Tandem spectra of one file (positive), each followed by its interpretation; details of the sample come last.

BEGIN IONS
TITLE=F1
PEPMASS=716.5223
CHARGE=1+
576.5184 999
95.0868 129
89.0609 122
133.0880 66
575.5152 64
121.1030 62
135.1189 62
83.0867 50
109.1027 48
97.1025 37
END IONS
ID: Ion formula probably C39H75NO8P+. This scan alone may not settle the call. It comes off at 10.6 min.

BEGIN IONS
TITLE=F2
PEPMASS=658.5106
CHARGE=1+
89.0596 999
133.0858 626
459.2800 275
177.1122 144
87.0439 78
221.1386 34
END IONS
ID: Likely formula C33H68O11 ([M+NH4]+, ion C33H72NO11+). Class: Organooxygen compounds. It comes off at 10.6 min.
Ranked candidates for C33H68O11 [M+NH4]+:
- C13-Alcohol-10-ethoxylate, CCCCCCCCCCCCCOCCOCCOCCOCCOCCOCCOCCOCCOCCOCCO 23%
- CCCCCCCCCCCC(C)OCCOCCOCCOCCOCCOCCOCCOCCOCCOCCO 20%
- CC(C)CCCCCCCCCCOCCOCCOCCOCCOCCOCCOCCOCCOCCOCCO 5%
- not listed 52%
Peak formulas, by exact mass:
- 459.2800 C20H43O11+ (C13H29N lost)
- 177.1122 C8H17O4+
- 133.0858 C6H13O3+
- 89.0596 C4H9O2+
- 87.0439 C4H7O2+

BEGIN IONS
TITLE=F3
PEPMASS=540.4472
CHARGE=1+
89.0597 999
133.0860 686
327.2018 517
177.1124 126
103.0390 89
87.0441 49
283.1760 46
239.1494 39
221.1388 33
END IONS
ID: Tentatively CCCCCCCCCCCCCCOCCOCCOCCOCCOCCOCCOCCO or a related isomer (C28H58O8, [M+NH4]+). Class: Organooxygen compounds. It comes off at 10.6 min.
Ranked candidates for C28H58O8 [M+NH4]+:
- CCCCCCCCCCCCCCOCCOCCOCCOCCOCCOCCOCCO 60%
- not listed 40%
Peak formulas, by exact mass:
- 327.2018 C14H31O8+
- 283.1760 C12H27O7+
- 103.0390 C4H7O3+
- 87.0441 C4H7O2+

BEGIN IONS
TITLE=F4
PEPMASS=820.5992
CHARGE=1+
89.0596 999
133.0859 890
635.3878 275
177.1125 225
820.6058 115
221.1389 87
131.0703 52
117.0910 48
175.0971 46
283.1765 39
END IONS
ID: Low-mass fragments fit 133.0859 C6H13O3+, 131.0703 C6H11O3+, 89.0596 C4H9O2+. Commonly read as 133.0859 (polyethylene glycol unit), 89.0596 (polyethylene glycol unit), though other structures fit. Formula: undetermined. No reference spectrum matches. It comes off at 10.6 min.

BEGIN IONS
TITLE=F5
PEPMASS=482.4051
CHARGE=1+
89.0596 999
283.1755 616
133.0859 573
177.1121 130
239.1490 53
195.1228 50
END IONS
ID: Likely formula C25H52O7 ([M+NH4]+, ion C25H56NO7+). Class: Organooxygen compounds. It comes off at 10.6 min.
Ranked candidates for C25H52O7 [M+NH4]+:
- CCCCCCCCCCCCCOCCOCCOCCOCCOCCOCCO 27%
- CCCCCCCCCCCC(C)OCCOCCOCCOCCOCCOCCO (in silico) 8%
- not listed 65%
Peak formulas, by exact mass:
- 283.1755 C12H27O7+ (C13H29N lost)
- 239.1490 C10H23O6+
- 195.1228 C8H19O5+

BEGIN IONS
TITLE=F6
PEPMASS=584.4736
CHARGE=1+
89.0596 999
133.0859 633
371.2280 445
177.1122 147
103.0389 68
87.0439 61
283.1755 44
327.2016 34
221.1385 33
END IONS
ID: Tentatively CCCCCCCCCCCCCCOCCOCCOCCOCCOCCOCCOCCOCCO or a related isomer (C30H62O9, [M+NH4]+). Class: Organooxygen compounds. It comes off at 10.6 min.
Ranked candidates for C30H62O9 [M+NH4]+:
- CCCCCCCCCCCCCCOCCOCCOCCOCCOCCOCCOCCOCCO 59%
- not listed 41%
Peak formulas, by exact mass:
- 371.2280 C16H35O9+
- 283.1755 C12H27O7+
- 177.1122 C8H17O4+
- 133.0859 C6H13O3+
- 103.0389 C4H7O3+
- 89.0596 C4H9O2+
- 87.0439 C4H7O2+

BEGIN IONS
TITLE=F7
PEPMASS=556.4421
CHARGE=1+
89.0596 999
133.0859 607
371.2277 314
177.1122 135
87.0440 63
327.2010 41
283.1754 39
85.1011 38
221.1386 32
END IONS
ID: [M+NH4]+ of C28H58O9; probably Octaethylene glycol monododecyl ether, CCCCCCCCCCCCOCCOCCOCCOCCOCCOCCOCCOCCO or a near isomer. Class: Organooxygen compounds. It comes off at 10.6 min.
Ranked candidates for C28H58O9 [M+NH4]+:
- Octaethylene glycol monododecyl ether, CCCCCCCCCCCCOCCOCCOCCOCCOCCOCCOCCOCCO 74%
- not listed 26%
Peak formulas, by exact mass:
- 371.2277 C16H35O9+ (C12H27N lost)
- 327.2010 C14H31O8+
- 177.1122 C8H17O4+
- 133.0859 C6H13O3+
- 89.0596 C4H9O2+
- 87.0440 C4H7O2+

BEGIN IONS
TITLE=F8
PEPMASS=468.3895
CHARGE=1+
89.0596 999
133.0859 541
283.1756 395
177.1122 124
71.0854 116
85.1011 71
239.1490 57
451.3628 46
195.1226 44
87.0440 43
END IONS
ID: Likely formula C24H50O7 ([M+NH4]+, ion C24H54NO7+). Class: Organooxygen compounds. It comes off at 10.6 min.
Ranked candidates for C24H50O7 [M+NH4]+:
- Hexaethylene glycol monododecyl ether, CCCCCCCCCCCCOCCOCCOCCOCCOCCOCCO 38%
- CCCCCCCCCCC(C)OCCOCCOCCOCCOCCOCCO (in silico) 5%
- not listed 57%
Peak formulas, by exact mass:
- 451.3628 C24H51O7+ (NH3 lost)
- 283.1756 C12H27O7+ (C12H27N lost)
- 239.1490 C10H23O6+
- 195.1226 C8H19O5+
- 87.0440 C4H7O2+
- 85.1011 C6H13+
- 71.0854 C5H11+

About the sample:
Organism: Burkholderia
Instrument: Orbitrap ID-X
Study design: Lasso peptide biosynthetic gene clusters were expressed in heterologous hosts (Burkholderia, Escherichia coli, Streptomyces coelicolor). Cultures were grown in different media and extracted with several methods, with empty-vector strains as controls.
Extract: butanol
Method: Orbitrap ID-X LC-MS/MS
Medium: M20
Project: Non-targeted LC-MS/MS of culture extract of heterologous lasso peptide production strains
